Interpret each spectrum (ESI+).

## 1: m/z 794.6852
264.2358 70
368.3799 4
602.6068 5
614.6264 100 C42H80NO+
616.5803 16 C41H76O3+•
632.6181 30
C48H92NO7+; most likely C48H93NO8 as [M+H-H2O]+. No structure assigned. Likely class: Sphingolipids. This scan alone may not settle the call. Confidence 0.92. Elutes at 24.3 min.

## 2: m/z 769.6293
303.1960 3
467.4420 15
487.4045 9
489.3979 100
513.4031 20
515.4041 4
519.4424 9 C33H59O4+
541.4423 79 C30H62NaO6+
547.4858 12 C37H64NaO+
569.4772 90
575.5167 5 C39H68NaO+
597.5045 31 C34H70NaO6+
The ion is C47H86NaO6+. Likely class: Glycerolipids. This scan alone may not settle the call. Confidence 0.91. Elutes at 25.9 min.

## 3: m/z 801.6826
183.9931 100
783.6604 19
Ion formula probably C46H94N2O6P+. This scan alone may not settle the call. Elutes at 23.9 min.

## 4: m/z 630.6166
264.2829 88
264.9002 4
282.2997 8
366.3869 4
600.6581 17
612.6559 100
The ion is C42H80NO2+. This scan alone may not settle the call. Some main peaks are unassigned, so the spectrum may be mixed. Elutes at 24.3 min.

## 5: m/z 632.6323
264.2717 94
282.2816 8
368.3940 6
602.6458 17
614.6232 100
Ion formula probably C42H82NO2+. This scan alone may not settle the call. Some main peaks are unassigned, so the spectrum may be mixed. Elutes at 25.1 min.

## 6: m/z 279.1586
128.9533 3
149.0233 100 C8H5O3+
262.1801 5
C16H23O4+; most likely C16H22O4 as [M+H]+. No structure assigned. Confidence 0.98. Elutes at 25.3 min.
Chance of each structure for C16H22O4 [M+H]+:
Dibutyl phthalate, CCCCOC(=O)c1ccccc1C(=O)OCCCC, p=30%
Diisobutyl phthalate, CC(C)COC(=O)c1ccccc1C(=O)OCC(C)C, p=11%
MEHP, CCCCC(CC)COC(=O)c1ccccc1C(=O)O, p=7%
Octyl hydrogen phthalate, CCCCCCCCOC(=O)c1ccccc1C(=O)O, p=5%
not listed, p=47%

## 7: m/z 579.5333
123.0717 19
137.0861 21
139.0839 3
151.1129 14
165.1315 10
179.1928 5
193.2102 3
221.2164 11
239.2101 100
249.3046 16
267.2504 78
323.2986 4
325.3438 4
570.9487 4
The ion is C37H71O4+. This scan alone may not settle the call. Elutes at 24.0 min.

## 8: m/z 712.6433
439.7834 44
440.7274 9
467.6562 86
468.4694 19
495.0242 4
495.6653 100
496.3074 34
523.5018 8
The ion is C43H86NO6+. This scan alone may not settle the call. Some main peaks are unassigned, so the spectrum may be mixed. Elutes at 25.7 min.

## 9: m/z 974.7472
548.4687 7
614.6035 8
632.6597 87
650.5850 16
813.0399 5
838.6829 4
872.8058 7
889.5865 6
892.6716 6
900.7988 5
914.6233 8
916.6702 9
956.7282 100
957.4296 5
Ion formula probably C54H104NO13+. Elutes at 23.9 min.

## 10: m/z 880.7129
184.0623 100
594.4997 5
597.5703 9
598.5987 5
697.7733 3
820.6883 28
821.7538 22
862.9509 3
Ion formula probably C52H99NO7P+. This scan alone may not settle the call. Elutes at 24.8 min.

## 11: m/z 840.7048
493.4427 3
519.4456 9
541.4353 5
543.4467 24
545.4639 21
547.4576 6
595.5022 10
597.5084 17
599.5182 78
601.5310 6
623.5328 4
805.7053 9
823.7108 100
Ion formula probably C53H94NO6+. This scan alone may not settle the call. Elutes at 25.7 min.

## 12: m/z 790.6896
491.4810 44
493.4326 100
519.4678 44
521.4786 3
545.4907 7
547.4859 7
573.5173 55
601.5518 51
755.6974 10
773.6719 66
The ion is C49H92NO6+. Elutes at 25.9 min.

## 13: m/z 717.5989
439.4409 6
461.3854 37 C26H53O6+
467.4524 8
489.4482 48
495.4852 17
517.4620 100
518.4387 4
523.5160 3
545.5313 15 C37H69O2+
C43H82NaO6+; most likely C43H82O6 as [M+Na]+. No structure assigned. Likely class: Glycerolipids. This scan alone may not settle the call. Confidence 0.92. Elutes at 25.8 min.

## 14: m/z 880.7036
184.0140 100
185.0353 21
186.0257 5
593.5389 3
Tentatively the lipid PC 44:3 (C52H98NO8P, [M+H-H2O]+). The selected precursor is its M+2 isotope peak. Confidence 0.58. Elutes at 23.8 min.

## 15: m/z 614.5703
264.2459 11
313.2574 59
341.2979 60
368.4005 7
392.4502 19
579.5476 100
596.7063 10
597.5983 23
Ion formula probably C37H76NO5+. This scan alone may not settle the call. Some main peaks are unassigned, so the spectrum may be mixed. Elutes at 24.1 min.

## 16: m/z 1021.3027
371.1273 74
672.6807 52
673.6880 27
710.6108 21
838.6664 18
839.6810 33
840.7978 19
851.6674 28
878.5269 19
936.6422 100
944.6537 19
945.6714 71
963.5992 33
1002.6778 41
Ion formula probably C47H54N2NaO22+. Another ion of the same compound would help confirm this. Some main peaks are unassigned, so the spectrum may be mixed. Elutes at 24.6 min.

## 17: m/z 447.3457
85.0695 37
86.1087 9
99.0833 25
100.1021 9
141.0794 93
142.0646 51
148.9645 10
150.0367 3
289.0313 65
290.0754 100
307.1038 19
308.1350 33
Ion formula probably C28H47O4+. This scan alone may not settle the call. Some main peaks are unassigned, so the spectrum may be mixed. Elutes at 24.8 min.

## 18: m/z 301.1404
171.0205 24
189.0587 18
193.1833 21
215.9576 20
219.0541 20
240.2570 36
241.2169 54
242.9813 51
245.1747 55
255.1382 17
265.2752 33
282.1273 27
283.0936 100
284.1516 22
Ion formula probably C16H22NaO4+. This scan alone may not settle the call. Elutes at 24.7 min.

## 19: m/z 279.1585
149.0233 100 C8H5O3+
262.1803 5
C16H23O4+; most likely C16H22O4 as [M+H]+. No structure assigned. Likely class: Benzene and substituted derivatives. Confidence 0.98. Elutes at 24.7 min.
Chance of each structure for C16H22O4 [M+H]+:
Dibutyl phthalate, CCCCOC(=O)c1ccccc1C(=O)OCCCC, p=30%
Diisobutyl phthalate, CC(C)COC(=O)c1ccccc1C(=O)OCC(C)C, p=11%
MEHP, CCCCC(CC)COC(=O)c1ccccc1C(=O)O, p=7%
Octyl hydrogen phthalate, CCCCCCCCOC(=O)c1ccccc1C(=O)O, p=5%
not listed, p=47%

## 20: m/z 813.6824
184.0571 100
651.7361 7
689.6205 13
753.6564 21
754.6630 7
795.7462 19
Ion formula probably C47H94N2O6P+. This scan alone may not settle the call. Some main peaks are unassigned, so the spectrum may be mixed. Elutes at 23.7 min.

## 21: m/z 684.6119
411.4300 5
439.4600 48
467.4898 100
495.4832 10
The ion is C41H82NO6+. This scan alone may not settle the call. Elutes at 25.0 min.

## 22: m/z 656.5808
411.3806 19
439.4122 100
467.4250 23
The ion is C39H78NO6+. This scan alone may not settle the call. Elutes at 24.2 min.

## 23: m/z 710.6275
411.3707 60
439.4089 44
465.4424 13
467.4465 11 C30H59O3+
493.4612 100 C32H61O3+
521.4835 46
693.6116 13
The ion is C43H84NO6+. Likely class: Glycerolipids. This scan alone may not settle the call. Confidence 0.94. Elutes at 25.1 min.

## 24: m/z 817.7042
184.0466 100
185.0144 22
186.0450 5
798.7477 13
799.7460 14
Ion formula probably C47H96N2O6P+. The selected precursor is its M+2 isotope peak. Elutes at 24.1 min.

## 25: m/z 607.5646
95.0854 30 C7H11+
96.0886 2
97.1010 16 C7H13+
109.1011 23 C8H13+
111.1168 10 C8H15+
123.1169 15 C9H15+
125.1326 2 C9H17+
137.1326 8 C10H17+
151.1483 3 C11H19+
165.1640 2 C12H21+
249.2578 4 C18H33+
267.2686 16 C18H35O+
268.2721 2
607.5665 100 precursor
The ion is C39H75O4+. Likely class: Glycerolipids. Confidence 1.00. Elutes at 24.9 min.

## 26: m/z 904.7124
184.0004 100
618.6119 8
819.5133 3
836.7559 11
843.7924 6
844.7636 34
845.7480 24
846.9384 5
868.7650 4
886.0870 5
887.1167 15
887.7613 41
Ion formula probably C54H99NO7P+. This scan alone may not settle the call. Elutes at 24.0 min.

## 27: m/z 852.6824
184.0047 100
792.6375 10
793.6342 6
Ion formula probably C50H95NO7P+. This scan alone may not settle the call. Elutes at 23.9 min.

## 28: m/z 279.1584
149.0234 100 C8H5O3+
262.1805 6
C16H23O4+; most likely C16H22O4 as [M+H]+. No structure assigned. Likely class: Benzene and substituted derivatives. Confidence 0.98. Elutes at 23.7 min.
Chance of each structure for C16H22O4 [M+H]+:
Dibutyl phthalate, CCCCOC(=O)c1ccccc1C(=O)OCCCC, p=30%
Diisobutyl phthalate, CC(C)COC(=O)c1ccccc1C(=O)OCC(C)C, p=11%
MEHP, CCCCC(CC)COC(=O)c1ccccc1C(=O)O, p=7%
Octyl hydrogen phthalate, CCCCCCCCOC(=O)c1ccccc1C(=O)O, p=5%
not listed, p=47%

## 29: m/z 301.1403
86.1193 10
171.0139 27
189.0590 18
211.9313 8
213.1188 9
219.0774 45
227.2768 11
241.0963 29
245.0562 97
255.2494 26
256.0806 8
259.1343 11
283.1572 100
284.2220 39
Ion formula probably C16H22NaO4+. This scan alone may not settle the call. Elutes at 25.5 min.

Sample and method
Organism: Homo sapiens
Instrument: LTQ Velos ETD
Study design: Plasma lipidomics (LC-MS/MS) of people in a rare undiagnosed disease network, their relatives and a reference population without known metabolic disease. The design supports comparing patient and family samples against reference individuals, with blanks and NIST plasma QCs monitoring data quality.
Material: blood plasma
Method: LC-MS/MS lipidomics positive mode
Clinical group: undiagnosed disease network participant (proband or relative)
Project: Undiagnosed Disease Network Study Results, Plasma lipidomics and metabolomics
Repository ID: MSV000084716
